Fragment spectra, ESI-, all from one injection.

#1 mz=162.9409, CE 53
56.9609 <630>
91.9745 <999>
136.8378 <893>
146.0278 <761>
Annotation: Reads as inorganic or metal-containing ion. (p = 0.65) The spectrum may be mixed. RT 0.3 min.

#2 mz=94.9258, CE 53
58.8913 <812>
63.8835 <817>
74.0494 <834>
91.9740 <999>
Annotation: Reads as inorganic or metal-containing ion. (p = 0.65). RT 0.3 min.

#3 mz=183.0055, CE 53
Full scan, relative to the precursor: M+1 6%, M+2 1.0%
95.0149 <280> C5H3O2-
109.0180 <180> C5H3NO2-•
123.0104 <214>
183.0054 <999> C6H3N2O5- precursor
Annotation: Ion C6H3N2O5-, likely [M-H]- of C6H4N2O5; structure open. (p = 0.86). RT 1.1 min.
Possible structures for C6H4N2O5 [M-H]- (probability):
  2,4-Dinitrophenol, O=[N+]([O-])c1ccc(O)c([N+](=O)[O-])c1: 0.24
  2,6-dinitrophenol, O=[N+]([O-])c1cccc([N+](=O)[O-])c1O: 0.12
  2,5-dinitrophenol, O=[N+]([O-])c1ccc([N+](=O)[O-])c(O)c1: 0.09
  2,3-Dinitrophenol, O=[N+]([O-])c1cccc(O)c1[N+](=O)[O-]: 0.07
  3,4-dinitrophenol, O=[N+]([O-])c1ccc(O)cc1[N+](=O)[O-]: 0.06
  something else: 0.42

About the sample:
Organism: Rattus norvegicus
Acquired on: Thermo Q Exactive Orbitrap
Study design: Untargeted serum metabolomics of rats tested the effect of chronic social isolation, a depression model, and of chronic fluoxetine treatment. Group-housed control and isolated rats received fluoxetine or saline vehicle for 3 weeks.
This injection: time: 3 weeks treatment; material: serum; health: chronic social isolation (depression model); treatment: vehicle (saline); chromatography: HILIC; SeQuant ZIC-HILIC (150 x 2.1mm,5um)
Data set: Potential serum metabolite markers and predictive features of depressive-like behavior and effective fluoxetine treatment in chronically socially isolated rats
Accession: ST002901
